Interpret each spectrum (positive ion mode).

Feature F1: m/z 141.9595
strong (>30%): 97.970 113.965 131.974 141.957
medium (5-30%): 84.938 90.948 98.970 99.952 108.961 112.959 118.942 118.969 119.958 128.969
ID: Reads as inorganic or metal-containing ion. Estimated probability 0.80. Retention 803 s.

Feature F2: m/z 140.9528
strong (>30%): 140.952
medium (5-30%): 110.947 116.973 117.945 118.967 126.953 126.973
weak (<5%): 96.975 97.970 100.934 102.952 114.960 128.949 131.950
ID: Reads as inorganic or metal-containing ion. Estimated probability 0.65. Retention 797 s.

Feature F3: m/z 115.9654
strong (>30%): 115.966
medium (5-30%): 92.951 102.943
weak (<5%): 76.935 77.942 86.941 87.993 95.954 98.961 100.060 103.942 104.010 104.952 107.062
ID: Reads as inorganic or metal-containing ion. This scan alone may not settle the call. Estimated probability 0.78. Retention 791 s.

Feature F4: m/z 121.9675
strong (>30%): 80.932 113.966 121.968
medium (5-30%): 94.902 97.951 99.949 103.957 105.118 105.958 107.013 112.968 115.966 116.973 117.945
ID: Reads as inorganic or metal-containing ion. Estimated probability 0.65. Retention 797 s.

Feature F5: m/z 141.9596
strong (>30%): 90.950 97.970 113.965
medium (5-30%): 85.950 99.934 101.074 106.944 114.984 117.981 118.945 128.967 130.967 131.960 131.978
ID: Reads as inorganic or metal-containing ion. This scan alone may not settle the call. Estimated probability 0.76. Retention 802 s.

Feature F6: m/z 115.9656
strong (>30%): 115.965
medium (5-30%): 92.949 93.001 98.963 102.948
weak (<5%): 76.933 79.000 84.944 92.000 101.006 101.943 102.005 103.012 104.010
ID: Reads as inorganic or metal-containing ion. This scan alone may not settle the call. Estimated probability 0.77. Retention 792 s.

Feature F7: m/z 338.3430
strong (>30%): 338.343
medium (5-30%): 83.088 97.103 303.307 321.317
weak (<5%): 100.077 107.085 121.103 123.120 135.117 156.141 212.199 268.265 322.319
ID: Likely the lipid FA 22:1 amide (C22H43NO, [M+H]+). Retention 781 s.

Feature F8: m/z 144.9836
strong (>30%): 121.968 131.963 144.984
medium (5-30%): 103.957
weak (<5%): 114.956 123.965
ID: Tentative composition C5H2N2NaS+. This scan alone may not settle the call. Some main peaks are unassigned, so the spectrum may be mixed. Retention 783 s.

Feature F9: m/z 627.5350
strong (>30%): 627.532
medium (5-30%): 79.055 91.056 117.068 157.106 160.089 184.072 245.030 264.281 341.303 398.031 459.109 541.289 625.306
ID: Small ions: 91.056 C7H7+, 79.055 C6H7+. Often a marker: 91.056 (benzyl or tropylium); isomers are possible. Retention 796 s.

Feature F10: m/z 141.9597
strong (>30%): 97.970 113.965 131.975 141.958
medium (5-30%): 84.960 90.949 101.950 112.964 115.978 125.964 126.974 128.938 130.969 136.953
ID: Reads as inorganic or metal-containing ion. Estimated probability 0.80. Retention 805 s.

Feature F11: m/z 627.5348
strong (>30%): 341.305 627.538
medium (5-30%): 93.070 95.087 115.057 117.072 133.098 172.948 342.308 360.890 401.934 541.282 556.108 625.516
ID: Tentative composition C41H71O4+. Retention 794 s.

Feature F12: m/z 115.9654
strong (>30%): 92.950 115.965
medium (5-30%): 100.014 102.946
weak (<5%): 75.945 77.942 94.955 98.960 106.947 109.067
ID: Reads as inorganic or metal-containing ion. Estimated probability 0.80. Retention 789 s.

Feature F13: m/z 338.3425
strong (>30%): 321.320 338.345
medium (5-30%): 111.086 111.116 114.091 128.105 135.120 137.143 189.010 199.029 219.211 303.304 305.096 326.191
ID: Tentative composition C22H44NO+. Retention 783 s.

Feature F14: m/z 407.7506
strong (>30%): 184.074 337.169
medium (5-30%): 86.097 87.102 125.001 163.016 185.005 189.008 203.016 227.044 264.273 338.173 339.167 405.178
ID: Small ions: 86.097 C5H12N+. Retention 781 s.

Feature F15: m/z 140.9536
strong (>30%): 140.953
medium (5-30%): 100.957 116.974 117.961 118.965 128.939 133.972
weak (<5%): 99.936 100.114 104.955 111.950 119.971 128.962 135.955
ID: Reads as inorganic or metal-containing ion. Estimated probability 0.65. Retention 795 s.

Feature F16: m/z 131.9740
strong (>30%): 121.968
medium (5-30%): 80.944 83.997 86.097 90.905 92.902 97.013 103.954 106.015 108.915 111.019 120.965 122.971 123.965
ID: Reads as inorganic or metal-containing ion. This scan alone may not settle the call. Estimated probability 0.78. Retention 801 s.

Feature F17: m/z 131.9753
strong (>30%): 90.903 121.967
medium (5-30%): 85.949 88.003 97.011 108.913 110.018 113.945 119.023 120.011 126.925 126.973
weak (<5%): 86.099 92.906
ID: Reads as inorganic or metal-containing ion. Estimated probability 0.80. Retention 804 s.

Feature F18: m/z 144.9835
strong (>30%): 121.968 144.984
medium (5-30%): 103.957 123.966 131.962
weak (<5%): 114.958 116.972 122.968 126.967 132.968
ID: Tentative composition C5H2N2NaS+. This scan alone may not settle the call. Some main peaks are unassigned, so the spectrum may be mixed. Retention 781 s.

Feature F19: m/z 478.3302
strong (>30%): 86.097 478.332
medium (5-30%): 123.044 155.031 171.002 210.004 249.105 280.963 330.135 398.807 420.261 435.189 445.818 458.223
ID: A weak lead: LPC 16:0, C24H50NO7P, [M+H-H2O]+. Retention 787 s.

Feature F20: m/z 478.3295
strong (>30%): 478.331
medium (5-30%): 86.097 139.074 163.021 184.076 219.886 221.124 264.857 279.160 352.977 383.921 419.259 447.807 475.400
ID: Tentative composition C24H49NO6P+. This scan alone may not settle the call. Retention 788 s.

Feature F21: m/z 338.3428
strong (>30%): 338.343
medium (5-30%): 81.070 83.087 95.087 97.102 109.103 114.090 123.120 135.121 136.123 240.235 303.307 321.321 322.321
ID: The ion is C22H44NO+. Retention 782 s.

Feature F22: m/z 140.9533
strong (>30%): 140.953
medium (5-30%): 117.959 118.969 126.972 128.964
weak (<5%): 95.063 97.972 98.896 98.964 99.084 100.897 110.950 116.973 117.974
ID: Reads as inorganic or metal-containing ion. Estimated probability 0.65. Retention 796 s.

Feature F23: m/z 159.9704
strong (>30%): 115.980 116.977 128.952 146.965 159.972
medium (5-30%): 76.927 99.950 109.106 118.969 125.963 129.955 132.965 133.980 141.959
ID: Reads as inorganic or metal-containing ion. Estimated probability 0.65. Retention 804 s.

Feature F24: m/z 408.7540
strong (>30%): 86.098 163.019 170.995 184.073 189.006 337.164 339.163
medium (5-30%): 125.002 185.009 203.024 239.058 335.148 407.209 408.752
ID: Small ions: 86.098 C5H12N+. Retention 782 s.

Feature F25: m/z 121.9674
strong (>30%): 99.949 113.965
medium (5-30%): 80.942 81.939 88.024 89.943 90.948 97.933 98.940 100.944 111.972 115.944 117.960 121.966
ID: Reads as inorganic or metal-containing ion. Estimated probability 0.80. Retention 802 s.

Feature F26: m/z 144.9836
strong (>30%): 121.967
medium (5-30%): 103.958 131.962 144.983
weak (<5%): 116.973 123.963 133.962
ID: Tentative composition C5H2N2NaS+. This scan alone may not settle the call. Some main peaks are unassigned, so the spectrum may be mixed. Retention 780 s.

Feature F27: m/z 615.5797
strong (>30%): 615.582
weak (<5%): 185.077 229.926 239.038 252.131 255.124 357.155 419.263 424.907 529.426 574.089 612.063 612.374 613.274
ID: The ion is C38H76N2NaO2+. This ion alone may not settle the call. Retention 782 s.

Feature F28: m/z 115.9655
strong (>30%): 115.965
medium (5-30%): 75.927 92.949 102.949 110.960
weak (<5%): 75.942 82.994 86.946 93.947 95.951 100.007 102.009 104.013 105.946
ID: Reads as inorganic or metal-containing ion. Estimated probability 0.65. Retention 790 s.

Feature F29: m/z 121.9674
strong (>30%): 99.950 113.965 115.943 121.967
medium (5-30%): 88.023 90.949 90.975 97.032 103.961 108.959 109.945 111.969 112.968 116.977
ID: Reads as inorganic or metal-containing ion. Estimated probability 0.80. Retention 799 s.

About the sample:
Sample origin: Mus musculus
Acquired on: maXis 4G
Preparation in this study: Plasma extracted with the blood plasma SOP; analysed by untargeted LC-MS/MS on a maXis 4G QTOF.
Group: germ-free mouse
Dataset: Nobel twin study blood plasma
